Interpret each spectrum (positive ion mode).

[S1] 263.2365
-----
263.2368 | 100 C18H31O+ precursor
245.2264 | 63 C18H29+
95.0854 | 46 C7H11+
81.0699 | 45 C6H9+
109.1010 | 30 C8H13+
67.0545 | 24 C5H7+
121.1013 | 21 C9H13+
147.1168 | 20 C11H15+
133.1012 | 19 C10H13+
149.1325 | 17 C11H17+
93.0696 | 15 C7H9+
161.1322 | 15 C12H17+
119.0853 | 15 C9H11+
123.1167 | 14 C9H15+
107.0856 | 13 C8H11+
57.0703 | 13 C4H9+
175.1484 | 13 C13H19+
163.1480 | 12 C12H19+
71.0857 | 11 C5H11+
105.0698 | 11 C8H9+
135.1166 | 11 C10H15+
177.1273 | 11 C12H17O+
-----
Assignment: The ion is C18H31O+. Elutes at 9.1 min.

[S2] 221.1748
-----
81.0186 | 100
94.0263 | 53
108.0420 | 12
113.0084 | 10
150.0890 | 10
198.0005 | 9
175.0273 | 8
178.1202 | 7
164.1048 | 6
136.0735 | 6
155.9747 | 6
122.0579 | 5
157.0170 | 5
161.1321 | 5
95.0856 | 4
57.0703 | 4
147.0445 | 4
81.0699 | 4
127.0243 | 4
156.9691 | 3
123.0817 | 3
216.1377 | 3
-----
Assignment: Tentative formulas, best first: C11H25O4+ (53% of fragment height). Top candidate: [M+H]+ of C11H24O4. Under C11H25O4+: peaks explained: 95.0856 C7H11+, 81.0186 CH5O4+, 57.0703 C4H9+. Elutes at 8.3 min.

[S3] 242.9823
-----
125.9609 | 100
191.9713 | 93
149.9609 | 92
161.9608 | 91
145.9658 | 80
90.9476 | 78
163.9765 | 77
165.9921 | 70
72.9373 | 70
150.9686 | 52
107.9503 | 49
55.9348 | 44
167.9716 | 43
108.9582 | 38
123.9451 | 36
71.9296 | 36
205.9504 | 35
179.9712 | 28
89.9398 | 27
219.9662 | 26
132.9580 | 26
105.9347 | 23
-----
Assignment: Reads as inorganic or metal-containing ion. Elutes at 12.0 min.

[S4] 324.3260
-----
324.3257 | 100 C21H42NO+ precursor
97.1010 | 58 C7H13+
69.0701 | 57 C5H9+
83.0856 | 57 C6H11+
135.1168 | 36 C10H15+
57.0703 | 36 C4H9+
307.2987 | 35 C21H39O+
95.0854 | 35 C7H11+
81.0699 | 34 C6H9+
289.2882 | 33 C21H37+
109.1012 | 29 C8H13+
71.0858 | 28 C5H11+
121.1010 | 24 C9H13+
107.0854 | 24 C8H11+
111.1165 | 23 C8H15+
149.1322 | 21 C11H17+
100.0758 | 20 C5H10NO+
114.0912 | 20 C6H12NO+
55.0547 | 16 C4H7+
97.0648 | 14 C6H9O+
111.0804 | 14 C7H11O+
85.1011 | 13 C6H13+
-----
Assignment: Likely the lipid FA 21:1 amide (C21H41NO, [M+H]+). Elutes at 8.8 min.

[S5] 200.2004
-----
200.2007 | 100 C12H26NO+ precursor
88.0757 | 14 C4H10NO+
102.0913 | 8 C5H12NO+
57.0703 | 6 C4H9+
117.9594 | 5
135.9696 | 4
74.0603 | 4 C3H8NO+
71.0857 | 3 C5H11+
116.1435 | 3 C7H18N+
146.9609 | 3
116.1065 | 3 C6H14NO+
128.9507 | 2
148.9768 | 2
158.9858 | 2
130.1227 | 1 C7H16NO+
83.0855 | 1 C6H11+
55.0547 | 1 C4H7+
85.1013 | 1 C6H13+
135.9449 | 1
158.9614 | 1
74.0966 | 1 C4H12N+
69.0701 | 1 C5H9+
-----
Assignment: [M+H]+ of C12H25NO; probably Dodecanamide, CCCCCCCCCCCC(N)=O or a near isomer. Class: Fatty Acyls. Elutes at 6.0 min.
Chance of each structure for C12H25NO [M+H]+: 0.78 Dodecanamide, CCCCCCCCCCCC(N)=O; 0.22 none of these

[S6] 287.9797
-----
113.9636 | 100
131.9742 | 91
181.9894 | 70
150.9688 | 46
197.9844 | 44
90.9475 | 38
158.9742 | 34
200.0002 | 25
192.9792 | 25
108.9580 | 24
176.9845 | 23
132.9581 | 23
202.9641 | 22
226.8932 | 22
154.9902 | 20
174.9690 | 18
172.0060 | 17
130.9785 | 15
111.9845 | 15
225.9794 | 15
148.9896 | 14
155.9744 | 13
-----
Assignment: Reads as inorganic or metal-containing ion. Elutes at 6.9 min.

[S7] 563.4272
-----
339.2501 | 100 C18H36NaO4+
563.4279 | 33 C32H60NaO6+ precursor
283.1886 | 11 C14H28NaO4+
339.2913 | 5
-----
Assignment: Tentative composition C32H60NaO6+. Elutes at 8.6 min.

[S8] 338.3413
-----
338.3415 | 100 C22H44NO+ precursor
69.0702 | 61 C5H9+
83.0857 | 60 C6H11+
97.1012 | 57 C7H13+
57.0703 | 48 C4H9+
95.0856 | 36 C7H11+
71.0858 | 35 C5H11+
303.3049 | 35 C22H39+
81.0700 | 34 C6H9+
321.3150 | 33 C22H41O+
135.1165 | 33 C10H15+
111.1168 | 32 C8H15+
109.1012 | 26 C8H13+
121.1009 | 25 C9H13+
149.1326 | 18 C11H17+
85.1013 | 18 C6H13+
100.0756 | 18 C5H10NO+
114.0913 | 18 C6H12NO+
123.1167 | 18 C9H15+
55.0547 | 16 C4H7+
93.0699 | 14 C7H9+
67.0546 | 14 C5H7+
-----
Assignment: C22H44NO+; most likely C22H43NO as [M+H]+. No structure assigned. Elutes at 10.1 min.

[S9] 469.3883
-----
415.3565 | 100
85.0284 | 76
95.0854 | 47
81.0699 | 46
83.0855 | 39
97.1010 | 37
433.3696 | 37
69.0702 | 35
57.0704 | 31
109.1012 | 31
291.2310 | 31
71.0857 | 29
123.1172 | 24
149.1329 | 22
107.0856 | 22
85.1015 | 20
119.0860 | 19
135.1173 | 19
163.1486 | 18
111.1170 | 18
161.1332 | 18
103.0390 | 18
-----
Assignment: Precursor loses 3 H2O to 415.3565. Tentative formulas, best first: C28H53O5+ (65% of fragment height). Top candidate: [M+H]+ of C28H52O5. Under C28H53O5+: fragment formulas: 415.3565 C28H47O2+, 163.1486 C12H19+, 161.1332 C12H17+, 149.1329 C11H17+, 135.1173 C10H15+, 123.1172 C9H15+, 119.0860 C9H11+, 111.1170 C8H15+, 109.1012 C8H13+, 107.0856 C8H11+, 103.0390 C4H7O3+, 97.1010 C7H13+, 95.0854 C7H11+, 85.1015 C6H13+, 85.0284 C4H5O2+, 83.0855 C6H11+, 81.0699 C6H9+, 71.0857 C5H11+, 69.0702 C5H9+, 57.0704 C4H9+. Elutes at 8.2 min.

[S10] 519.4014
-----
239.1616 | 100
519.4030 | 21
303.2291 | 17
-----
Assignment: Tentative formulas, best first: C30H56NaO5+ (65% of fragment height). Elutes at 8.8 min.

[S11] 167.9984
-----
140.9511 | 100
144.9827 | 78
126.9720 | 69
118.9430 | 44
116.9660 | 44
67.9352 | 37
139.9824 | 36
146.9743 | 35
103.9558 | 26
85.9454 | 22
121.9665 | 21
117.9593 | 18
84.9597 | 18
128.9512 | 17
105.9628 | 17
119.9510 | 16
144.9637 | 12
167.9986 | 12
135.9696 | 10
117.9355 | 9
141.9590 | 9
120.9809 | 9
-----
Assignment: Reads as inorganic or metal-containing ion. Elutes at 12.3 min.

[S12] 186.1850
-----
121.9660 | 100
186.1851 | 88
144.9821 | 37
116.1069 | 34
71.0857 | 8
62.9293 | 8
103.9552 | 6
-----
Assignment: Tentative composition C11H24NO+. The call may need more than this one scan. Much of the strong signal is not assigned to this ion. Elutes at 8.8 min.

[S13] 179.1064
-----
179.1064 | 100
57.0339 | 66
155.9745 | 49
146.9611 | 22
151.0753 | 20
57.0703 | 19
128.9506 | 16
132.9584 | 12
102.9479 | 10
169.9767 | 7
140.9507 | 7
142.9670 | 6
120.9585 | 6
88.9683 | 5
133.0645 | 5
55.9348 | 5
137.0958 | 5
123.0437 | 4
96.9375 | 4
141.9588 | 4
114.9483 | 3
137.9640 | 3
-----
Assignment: C11H15O2+; most likely C11H14O2 as [M+H]+. No structure assigned. Elutes at 5.1 min.

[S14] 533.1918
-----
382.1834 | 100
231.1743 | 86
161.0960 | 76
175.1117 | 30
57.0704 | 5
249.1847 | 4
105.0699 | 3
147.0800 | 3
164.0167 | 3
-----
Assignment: Tentative formulas, best first: C30H33N2O3S2+ (94% of fragment height). Elutes at 8.1 min.

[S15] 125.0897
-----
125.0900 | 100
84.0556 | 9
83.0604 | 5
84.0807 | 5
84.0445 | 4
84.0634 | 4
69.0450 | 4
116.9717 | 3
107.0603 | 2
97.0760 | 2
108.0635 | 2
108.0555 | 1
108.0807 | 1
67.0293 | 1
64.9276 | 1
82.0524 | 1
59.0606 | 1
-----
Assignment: Precursor loses NH3 to 108.0635. Elutes at 11.8 min.

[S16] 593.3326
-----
180.1017 | 100 C10H14NO2+
303.1700 | 51 C17H23N2O3+
124.0756 | 10 C7H10NO+
468.2482 | 4
-----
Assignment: [M+H]+ of C33H44N4O6, probably Urobilinogen, CCC1=C(C)C(Cc2[nH]c(Cc3[nH]c(CC4NC(=O)C(C)=C4CC)c(C)c3CCC(=O)O)c(CCC(=O)O)c2C)NC1=O. Elutes at 5.2 min.
Chance of each structure for C33H44N4O6 [M+H]+: 0.70 Urobilinogen, CCC1=C(C)C(Cc2[nH]c(Cc3[nH]c(CC4NC(=O)C(C)=C4CC)c(C)c3CCC(=O)O)c(CCC(=O)O)c2C)NC1=O; 0.06 CCC1=C(C)C(Cc2[nH]c(Cc3[nH]c(CC4NC(=O)C(CC)=C4C)c(C)c3CCC(=O)O)c(CCC(=O)O)c2C)NC1=O; 0.24 none of these

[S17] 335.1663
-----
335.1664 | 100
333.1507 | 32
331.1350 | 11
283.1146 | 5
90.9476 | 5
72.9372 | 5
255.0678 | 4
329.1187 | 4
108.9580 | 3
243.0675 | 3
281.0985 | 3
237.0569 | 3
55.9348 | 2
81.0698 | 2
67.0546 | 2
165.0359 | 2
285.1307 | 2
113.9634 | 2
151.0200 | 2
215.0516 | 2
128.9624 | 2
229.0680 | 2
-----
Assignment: By mass alone: 81.0698 C6H9+, 67.0546 C5H7+. Elutes at 7.9 min.

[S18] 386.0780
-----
119.0603 | 100 C7H7N2+ (*c1nc2ccccc2[nH]1)
386.0777 | 57 C16H15F3N3O3S+ precursor
222.0733 | 26
322.1166 | 19 C16H15F3N3O+
205.0706 | 13 C9H10F3NO+•
136.0755 | 10 C8H10NO+
268.0243 | 9
220.0579 | 7
106.0649 | 6 C7H8N+
165.0123 | 4
204.0636 | 4
-----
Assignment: [M+H]+ of C16H14F3N3O3S, probably Cc1c(OCC(F)(F)F)ccnc1CS(=O)(=O)c1nc2ccccc2[nH]1. Class: Benzimidazoles. Elutes at 4.2 min.
Chance of each structure for C16H14F3N3O3S [M+H]+: 0.86 Cc1c(OCC(F)(F)F)ccnc1CS(=O)(=O)c1nc2ccccc2[nH]1; 0.06 Cc1c(OCC(F)(F)F)cc[n+]([O-])c1CS(=O)c1nc2ccccc2[nH]1; 0.08 none of these

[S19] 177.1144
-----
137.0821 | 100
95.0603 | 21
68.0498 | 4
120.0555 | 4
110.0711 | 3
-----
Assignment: By mass alone: 137.0821 C6H9N4+, 95.0603 C5H7N2+. Elutes at 10.0 min.

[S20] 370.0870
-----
155.0256 | 100 C8H8ClO+
370.0870 | 95 C17H21ClNO4S+ precursor
183.0207 | 48 C9H8ClO2+
212.0469 | 45 C10H11ClNO2+
184.0520 | 33 C9H11ClNO+
322.0832 | 23 C16H17ClNO4+
139.0632 | 15 C7H9NO2+•
310.0658 | 15 C15H17ClNO2S+
140.0703 | 11 C7H10NO2+
324.0995 | 11 C16H19ClNO4+
138.0545 | 8 C7H8NO2+
152.0259 | 7 C8H7ClN+
264.0775 | 6 C14H15ClNO2+
94.0648 | 6 C6H8N+
262.0618 | 5 C14H13ClNO2+
172.9531 | 4
323.0903 | 4
122.0597 | 4
161.0213 | 3
-----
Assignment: C17H21ClNO4S+; most likely C17H20ClNO4S as [M+H]+. No structure assigned. Elutes at 4.7 min.
Chance of each structure for C17H20ClNO4S [M+H]+: 0.17 COC(=O)C(c1ccccc1Cl)N1CCC(SC)C(=CC(=O)O)C1 (in silico); 0.83 none of these

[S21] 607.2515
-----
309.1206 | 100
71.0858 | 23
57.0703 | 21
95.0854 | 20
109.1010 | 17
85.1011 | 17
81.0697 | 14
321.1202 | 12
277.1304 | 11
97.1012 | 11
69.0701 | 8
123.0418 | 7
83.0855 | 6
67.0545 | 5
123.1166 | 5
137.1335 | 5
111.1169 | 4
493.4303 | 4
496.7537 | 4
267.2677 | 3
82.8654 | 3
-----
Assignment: By mass alone: 123.1166 C9H15+, 109.1010 C8H13+, 97.1012 C7H13+, 95.0854 C7H11+, 85.1011 C6H13+, 83.0855 C6H11+, 81.0697 C6H9+, 71.0858 C5H11+, 69.0701 C5H9+, 67.0545 C5H7+, 57.0703 C4H9+. Elutes at 8.9 min.

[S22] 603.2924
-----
155.0102 | 100 C3H8O5P+
269.2262 | 59 C20H29+
287.2365 | 56 C20H31O+
98.9841 | 39 H4O4P+
361.2729 | 27 C23H37O3+
189.1637 | 20 C14H21+
133.1008 | 20 C10H13+
119.0853 | 20 C9H11+
203.1796 | 19 C15H23+
105.0696 | 16 C8H9+
121.1008 | 16 C9H13+
245.2262 | 15 C18H29+
175.1479 | 13 C13H19+
95.0854 | 13 C7H11+
131.0853 | 13 C10H11+
317.0610 | 13
157.1017 | 12 C12H13+
171.1168 | 12 C13H15+
185.1315 | 12 C14H17+
81.0700 | 12 C6H9+
259.2426 | 12 C19H31+
67.0545 | 11 C5H7+
-----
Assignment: Tentative composition C29H48O11P+. Elutes at 5.9 min.

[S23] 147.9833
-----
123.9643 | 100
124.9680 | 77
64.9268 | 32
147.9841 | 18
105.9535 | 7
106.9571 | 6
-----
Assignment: Reads as inorganic or metal-containing ion. Elutes at 8.5 min.

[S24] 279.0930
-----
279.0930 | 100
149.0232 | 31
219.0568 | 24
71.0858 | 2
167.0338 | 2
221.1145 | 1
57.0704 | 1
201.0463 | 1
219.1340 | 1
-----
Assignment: The ion is C18H16OP+. Elutes at 4.8 min.

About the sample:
Species: Homo sapiens
Acquired on: Q Exactive
Preparation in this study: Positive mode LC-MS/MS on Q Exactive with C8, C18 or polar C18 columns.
Method: positive mode, C18 column, Q Exactive
Dataset: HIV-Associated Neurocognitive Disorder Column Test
